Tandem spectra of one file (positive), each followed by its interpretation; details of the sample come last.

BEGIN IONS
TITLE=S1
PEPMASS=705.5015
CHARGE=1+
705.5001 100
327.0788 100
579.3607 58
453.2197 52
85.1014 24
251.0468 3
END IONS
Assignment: Ion formula probably C45H70O4P+. (p = 0.67). RT 12.7 min.
Structure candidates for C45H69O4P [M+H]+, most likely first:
- tris(2-nonylphenyl) phosphate, CCCCCCCCCc1ccccc1OP(=O)(Oc1ccccc1CCCCCCCCC)Oc1ccccc1CCCCCCCCC 9%
- tris[2-(7-methyloctyl)phenyl] phosphate, CC(C)CCCCCCc1ccccc1OP(=O)(Oc1ccccc1CCCCCCC(C)C)Oc1ccccc1CCCCCCC(C)C 7%
- tris(4-nonylphenyl) phosphate, CCCCCCCCCc1ccc(OP(=O)(Oc2ccc(CCCCCCCCC)cc2)Oc2ccc(CCCCCCCCC)cc2)cc1 7%
- CCCCCCC(C)(C)c1ccc(OP(=O)(Oc2ccc(C(C)(C)CCCCCC)cc2)Oc2ccc(C(C)(C)CCCCCC)cc2)cc1 (in silico) 4%
- none of these 73%
Peak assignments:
- 705.5001 C45H70O4P+ (precursor)
- 579.3607 C36H52O4P+
- 453.2197 C27H34O4P+
- 327.0788 C18H16O4P+
- 85.1014 C6H13+

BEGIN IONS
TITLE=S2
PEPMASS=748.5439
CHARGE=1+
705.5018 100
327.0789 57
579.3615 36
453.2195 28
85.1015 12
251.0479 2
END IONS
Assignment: Candidate ion formulas, none certain: C47H75NO4P+ (score 0.13, explains 95%). Fragments with one fitting formula: 85.1015 C6H13+. RT 12.7 min.

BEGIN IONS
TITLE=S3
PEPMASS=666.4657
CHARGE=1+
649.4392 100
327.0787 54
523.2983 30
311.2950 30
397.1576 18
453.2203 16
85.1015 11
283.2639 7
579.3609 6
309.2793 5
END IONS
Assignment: Candidate ion formulas, none certain: C41H65NO4P+ (score 0.22, explains 92%). Neutral losses: NH3 to 649.4392. Fragments with one fitting formula: 85.1015 C6H13+. RT 12.7 min.

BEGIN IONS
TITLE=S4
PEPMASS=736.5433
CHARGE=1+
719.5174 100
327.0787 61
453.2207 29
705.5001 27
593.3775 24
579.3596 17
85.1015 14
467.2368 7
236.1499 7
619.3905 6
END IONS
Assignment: Ion formula probably C46H75NO4P+. Another ion of the same compound would help confirm this. (p = 0.56). RT 12.7 min.
Peak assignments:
- 719.5174 C46H72O4P+ loss of NH3
- 705.5001 C45H70O4P+ loss of CH5N
- 593.3775 C37H54O4P+
- 579.3596 C36H52O4P+
- 467.2368 C28H36O4P+
- 453.2207 C27H34O4P+
- 327.0787 C18H16O4P+
- 85.1015 C6H13+

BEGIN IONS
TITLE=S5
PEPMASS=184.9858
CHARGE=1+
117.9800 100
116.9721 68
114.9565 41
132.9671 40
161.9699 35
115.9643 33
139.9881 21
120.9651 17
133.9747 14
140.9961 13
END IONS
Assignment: Reads as inorganic or metal-containing ion. (p = 0.80). RT 12.7 min.

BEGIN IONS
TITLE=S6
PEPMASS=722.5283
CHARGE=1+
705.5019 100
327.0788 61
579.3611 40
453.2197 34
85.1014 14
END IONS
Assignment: Ion formula probably C45H73NO4P+. (p = 0.51). RT 12.7 min.
Structure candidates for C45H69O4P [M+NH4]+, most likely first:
- tris(4-nonylphenyl) phosphate, CCCCCCCCCc1ccc(OP(=O)(Oc2ccc(CCCCCCCCC)cc2)Oc2ccc(CCCCCCCCC)cc2)cc1 20%
- tris(2-nonylphenyl) phosphate, CCCCCCCCCc1ccccc1OP(=O)(Oc1ccccc1CCCCCCCCC)Oc1ccccc1CCCCCCCCC 5%
- (3-nonylphenyl) bis(4-nonylphenyl) phosphate, CCCCCCCCCc1ccc(OP(=O)(Oc2ccc(CCCCCCCCC)cc2)Oc2cccc(CCCCCCCCC)c2)cc1 3%
- CC(C)CCCCCCc1ccc(OP(=O)(Oc2ccc(CCCCCCC(C)C)cc2)Oc2ccc(CCCCCCC(C)C)cc2)cc1 (in silico) 3%
- none of these 69%
Peak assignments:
- 705.5019 C45H70O4P+ loss of NH3
- 579.3611 C36H52O4P+
- 453.2197 C27H34O4P+
- 327.0788 C18H16O4P+
- 85.1014 C6H13+

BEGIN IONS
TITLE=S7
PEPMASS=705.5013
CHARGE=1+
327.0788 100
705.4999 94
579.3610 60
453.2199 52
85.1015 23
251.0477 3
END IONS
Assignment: Ion formula probably C45H70O4P+. (p = 0.67). RT 12.8 min.
Structure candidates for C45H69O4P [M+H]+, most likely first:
- tris(2-nonylphenyl) phosphate, CCCCCCCCCc1ccccc1OP(=O)(Oc1ccccc1CCCCCCCCC)Oc1ccccc1CCCCCCCCC 9%
- tris[2-(7-methyloctyl)phenyl] phosphate, CC(C)CCCCCCc1ccccc1OP(=O)(Oc1ccccc1CCCCCCC(C)C)Oc1ccccc1CCCCCCC(C)C 7%
- tris(4-nonylphenyl) phosphate, CCCCCCCCCc1ccc(OP(=O)(Oc2ccc(CCCCCCCCC)cc2)Oc2ccc(CCCCCCCCC)cc2)cc1 7%
- CCCCCCC(C)(C)c1ccc(OP(=O)(Oc2ccc(C(C)(C)CCCCCC)cc2)Oc2ccc(C(C)(C)CCCCCC)cc2)cc1 (in silico) 4%
- none of these 73%
Peak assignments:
- 705.4999 C45H70O4P+ (precursor)
- 579.3610 C36H52O4P+
- 453.2199 C27H34O4P+
- 327.0788 C18H16O4P+
- 85.1015 C6H13+

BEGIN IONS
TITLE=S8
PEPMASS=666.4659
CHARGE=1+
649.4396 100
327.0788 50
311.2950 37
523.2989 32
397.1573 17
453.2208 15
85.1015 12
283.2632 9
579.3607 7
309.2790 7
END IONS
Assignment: Candidate ion formulas, none certain: C41H65NO4P+ (score 0.19, explains 93%). Neutral losses: NH3 to 649.4396. Fragments with one fitting formula: 85.1015 C6H13+. RT 12.8 min.

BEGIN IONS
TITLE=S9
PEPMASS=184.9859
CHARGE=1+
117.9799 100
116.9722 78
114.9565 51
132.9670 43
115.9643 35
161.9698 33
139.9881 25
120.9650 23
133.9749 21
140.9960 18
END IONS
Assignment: Reads as inorganic or metal-containing ion. (p = 0.80). RT 12.8 min.

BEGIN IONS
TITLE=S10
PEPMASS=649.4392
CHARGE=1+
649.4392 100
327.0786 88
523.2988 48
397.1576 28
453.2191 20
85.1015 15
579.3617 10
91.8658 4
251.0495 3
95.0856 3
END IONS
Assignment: Candidate ion formulas, none certain: C41H62O4P+ (score 0.39, explains 92%). Fragments with one fitting formula: 85.1015 C6H13+. RT 12.8 min.

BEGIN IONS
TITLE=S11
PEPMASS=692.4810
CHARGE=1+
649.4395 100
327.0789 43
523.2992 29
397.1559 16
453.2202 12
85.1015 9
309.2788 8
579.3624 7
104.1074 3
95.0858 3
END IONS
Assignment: Candidate ion formulas, none certain: C43H67NO4P+ (score 0.13, explains 81%). Fragments with one fitting formula: 85.1015 C6H13+. RT 12.8 min.

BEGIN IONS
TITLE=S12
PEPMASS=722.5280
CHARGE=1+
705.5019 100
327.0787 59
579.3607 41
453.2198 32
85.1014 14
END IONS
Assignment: Ion formula probably C45H73NO4P+. (p = 0.51). RT 12.8 min.
Structure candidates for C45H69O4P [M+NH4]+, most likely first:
- tris(4-nonylphenyl) phosphate, CCCCCCCCCc1ccc(OP(=O)(Oc2ccc(CCCCCCCCC)cc2)Oc2ccc(CCCCCCCCC)cc2)cc1 20%
- tris(2-nonylphenyl) phosphate, CCCCCCCCCc1ccccc1OP(=O)(Oc1ccccc1CCCCCCCCC)Oc1ccccc1CCCCCCCCC 5%
- (3-nonylphenyl) bis(4-nonylphenyl) phosphate, CCCCCCCCCc1ccc(OP(=O)(Oc2ccc(CCCCCCCCC)cc2)Oc2cccc(CCCCCCCCC)c2)cc1 3%
- CC(C)CCCCCCc1ccc(OP(=O)(Oc2ccc(CCCCCCC(C)C)cc2)Oc2ccc(CCCCCCC(C)C)cc2)cc1 (in silico) 3%
- none of these 69%
Peak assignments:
- 705.5019 C45H70O4P+ loss of NH3
- 579.3607 C36H52O4P+
- 453.2198 C27H34O4P+
- 327.0787 C18H16O4P+
- 85.1014 C6H13+

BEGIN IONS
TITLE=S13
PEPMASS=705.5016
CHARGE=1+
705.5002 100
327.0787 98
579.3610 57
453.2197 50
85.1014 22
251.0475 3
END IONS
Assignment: Ion formula probably C45H70O4P+. This scan alone may not settle the call. (p = 0.73). RT 12.9 min.
Structure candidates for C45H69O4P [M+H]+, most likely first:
- tris(2-nonylphenyl) phosphate, CCCCCCCCCc1ccccc1OP(=O)(Oc1ccccc1CCCCCCCCC)Oc1ccccc1CCCCCCCCC 10%
- CCCCCCC(C)(C)c1ccc(OP(=O)(Oc2ccc(C(C)(C)CCCCCC)cc2)Oc2ccc(C(C)(C)CCCCCC)cc2)cc1 (in silico) 4%
- tris(4-nonylphenyl) phosphate, CCCCCCCCCc1ccc(OP(=O)(Oc2ccc(CCCCCCCCC)cc2)Oc2ccc(CCCCCCCCC)cc2)cc1 3%
- none of these 83%
Peak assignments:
- 705.5002 C45H70O4P+ (precursor)
- 579.3610 C36H52O4P+
- 453.2197 C27H34O4P+
- 327.0787 C18H16O4P+
- 85.1014 C6H13+

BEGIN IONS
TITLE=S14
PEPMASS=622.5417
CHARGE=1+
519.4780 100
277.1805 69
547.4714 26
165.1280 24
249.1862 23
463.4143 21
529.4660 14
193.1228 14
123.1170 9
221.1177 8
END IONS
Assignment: Ion formula probably C38H72NO5+. (p = 0.78). RT 12.9 min.
Peak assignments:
- 519.4780 C34H63O3+
- 463.4143 C30H55O3+
- 277.1805 C17H25O3+
- 249.1862 C16H25O2+
- 221.1177 C13H17O3+
- 193.1228 C12H17O2+
- 165.1280 C11H17O+
- 123.1170 C9H15+

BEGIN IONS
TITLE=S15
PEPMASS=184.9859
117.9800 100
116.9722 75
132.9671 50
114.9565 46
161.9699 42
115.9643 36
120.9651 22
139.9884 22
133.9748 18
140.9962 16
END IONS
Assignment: Reads as inorganic or metal-containing ion. (p = 0.80). RT 12.9 min.

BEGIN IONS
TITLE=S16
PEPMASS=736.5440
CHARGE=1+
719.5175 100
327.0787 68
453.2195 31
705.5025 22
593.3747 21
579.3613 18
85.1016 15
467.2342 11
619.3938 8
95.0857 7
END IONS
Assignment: Ion formula probably C46H75NO4P+. Another ion of the same compound would help confirm this. (p = 0.62). RT 12.9 min.
Peak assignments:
- 719.5175 C46H72O4P+ loss of NH3
- 705.5025 C45H70O4P+ loss of CH5N
- 579.3613 C36H52O4P+
- 453.2195 C27H34O4P+
- 327.0787 C18H16O4P+
- 95.0857 C7H11+
- 85.1016 C6H13+

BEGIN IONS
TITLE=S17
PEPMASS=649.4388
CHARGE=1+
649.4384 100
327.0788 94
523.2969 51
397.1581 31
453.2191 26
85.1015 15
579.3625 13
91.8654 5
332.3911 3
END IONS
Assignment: Candidate ion formulas, none certain: C41H62O4P+ (score 0.36, explains 90%). Fragments with one fitting formula: 85.1015 C6H13+. RT 12.9 min.

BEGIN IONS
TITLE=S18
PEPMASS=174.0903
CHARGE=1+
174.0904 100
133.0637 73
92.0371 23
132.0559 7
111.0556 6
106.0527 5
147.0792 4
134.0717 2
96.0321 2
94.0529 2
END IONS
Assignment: Fragments with one fitting formula: 132.0559 C7H6N3+. RT 12.9 min.

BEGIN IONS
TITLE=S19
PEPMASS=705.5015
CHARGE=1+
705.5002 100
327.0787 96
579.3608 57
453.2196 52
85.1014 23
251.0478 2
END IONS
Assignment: Ion formula probably C45H70O4P+. (p = 0.67). RT 13.0 min.
Structure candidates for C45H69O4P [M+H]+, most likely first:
- tris(2-nonylphenyl) phosphate, CCCCCCCCCc1ccccc1OP(=O)(Oc1ccccc1CCCCCCCCC)Oc1ccccc1CCCCCCCCC 9%
- tris[2-(7-methyloctyl)phenyl] phosphate, CC(C)CCCCCCc1ccccc1OP(=O)(Oc1ccccc1CCCCCCC(C)C)Oc1ccccc1CCCCCCC(C)C 7%
- tris(4-nonylphenyl) phosphate, CCCCCCCCCc1ccc(OP(=O)(Oc2ccc(CCCCCCCCC)cc2)Oc2ccc(CCCCCCCCC)cc2)cc1 7%
- CCCCCCC(C)(C)c1ccc(OP(=O)(Oc2ccc(C(C)(C)CCCCCC)cc2)Oc2ccc(C(C)(C)CCCCCC)cc2)cc1 (in silico) 4%
- none of these 73%
Peak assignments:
- 705.5002 C45H70O4P+ (precursor)
- 579.3608 C36H52O4P+
- 453.2196 C27H34O4P+
- 327.0787 C18H16O4P+
- 85.1014 C6H13+

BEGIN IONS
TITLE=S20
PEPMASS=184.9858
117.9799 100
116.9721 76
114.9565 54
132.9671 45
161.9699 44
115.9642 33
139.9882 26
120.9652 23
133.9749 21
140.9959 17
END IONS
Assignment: Reads as inorganic or metal-containing ion. (p = 0.80). RT 13.0 min.

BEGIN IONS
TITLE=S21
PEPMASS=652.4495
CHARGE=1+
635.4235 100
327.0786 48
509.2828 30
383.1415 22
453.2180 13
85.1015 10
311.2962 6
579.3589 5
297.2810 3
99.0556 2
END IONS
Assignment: Neutral losses: NH3 to 635.4235. Fragments with one fitting formula: 85.1015 C6H13+. RT 13.0 min.

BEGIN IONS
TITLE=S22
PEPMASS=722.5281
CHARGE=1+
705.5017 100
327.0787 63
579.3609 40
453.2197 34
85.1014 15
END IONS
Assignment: Ion formula probably C45H73NO4P+. (p = 0.51). RT 13.0 min.
Structure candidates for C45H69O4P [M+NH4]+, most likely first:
- tris(4-nonylphenyl) phosphate, CCCCCCCCCc1ccc(OP(=O)(Oc2ccc(CCCCCCCCC)cc2)Oc2ccc(CCCCCCCCC)cc2)cc1 20%
- tris(2-nonylphenyl) phosphate, CCCCCCCCCc1ccccc1OP(=O)(Oc1ccccc1CCCCCCCCC)Oc1ccccc1CCCCCCCCC 5%
- (3-nonylphenyl) bis(4-nonylphenyl) phosphate, CCCCCCCCCc1ccc(OP(=O)(Oc2ccc(CCCCCCCCC)cc2)Oc2cccc(CCCCCCCCC)c2)cc1 3%
- CC(C)CCCCCCc1ccc(OP(=O)(Oc2ccc(CCCCCCC(C)C)cc2)Oc2ccc(CCCCCCC(C)C)cc2)cc1 (in silico) 3%
- none of these 69%
Peak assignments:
- 705.5017 C45H70O4P+ loss of NH3
- 579.3609 C36H52O4P+
- 453.2197 C27H34O4P+
- 327.0787 C18H16O4P+
- 85.1014 C6H13+

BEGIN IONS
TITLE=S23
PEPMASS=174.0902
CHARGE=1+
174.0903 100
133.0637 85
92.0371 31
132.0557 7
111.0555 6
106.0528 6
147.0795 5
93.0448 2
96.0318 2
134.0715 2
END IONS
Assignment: Fragments with one fitting formula: 132.0557 C7H6N3+. RT 13.1 min.

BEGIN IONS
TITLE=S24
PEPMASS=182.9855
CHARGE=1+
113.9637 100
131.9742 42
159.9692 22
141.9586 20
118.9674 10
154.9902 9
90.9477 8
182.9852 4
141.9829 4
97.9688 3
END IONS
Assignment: Reads as inorganic or metal-containing ion. (p = 0.80). RT 13.1 min.

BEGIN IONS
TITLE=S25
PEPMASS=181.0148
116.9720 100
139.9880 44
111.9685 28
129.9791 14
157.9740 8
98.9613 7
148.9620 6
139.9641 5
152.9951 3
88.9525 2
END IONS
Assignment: Reads as inorganic or metal-containing ion. (p = 0.80). RT 13.1 min.

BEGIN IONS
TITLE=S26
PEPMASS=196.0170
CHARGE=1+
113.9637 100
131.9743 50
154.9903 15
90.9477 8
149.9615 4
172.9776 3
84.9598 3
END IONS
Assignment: Reads as inorganic or metal-containing ion. (p = 0.80). RT 13.1 min.

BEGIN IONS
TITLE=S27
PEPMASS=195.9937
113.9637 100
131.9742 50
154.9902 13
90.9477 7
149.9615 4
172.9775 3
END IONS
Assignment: Reads as inorganic or metal-containing ion. (p = 0.80). RT 13.2 min.

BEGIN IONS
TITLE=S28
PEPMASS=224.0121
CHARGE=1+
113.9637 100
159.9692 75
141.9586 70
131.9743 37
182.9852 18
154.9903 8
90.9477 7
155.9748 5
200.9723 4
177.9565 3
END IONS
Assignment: Reads as inorganic or metal-containing ion. (p = 0.80). RT 13.2 min.

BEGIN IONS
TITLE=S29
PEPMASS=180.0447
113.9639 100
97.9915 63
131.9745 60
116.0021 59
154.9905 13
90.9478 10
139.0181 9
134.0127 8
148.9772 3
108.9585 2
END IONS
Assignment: Reads as calcium adduct ion (CaC6H10N3O+). (p = 0.79). RT 13.2 min.

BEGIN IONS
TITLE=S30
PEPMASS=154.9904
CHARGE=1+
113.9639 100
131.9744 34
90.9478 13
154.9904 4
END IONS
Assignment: Reads as inorganic or metal-containing ion. (p = 0.80). RT 13.2 min.

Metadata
MS platform: Q Exactive
Run type: blank
Project: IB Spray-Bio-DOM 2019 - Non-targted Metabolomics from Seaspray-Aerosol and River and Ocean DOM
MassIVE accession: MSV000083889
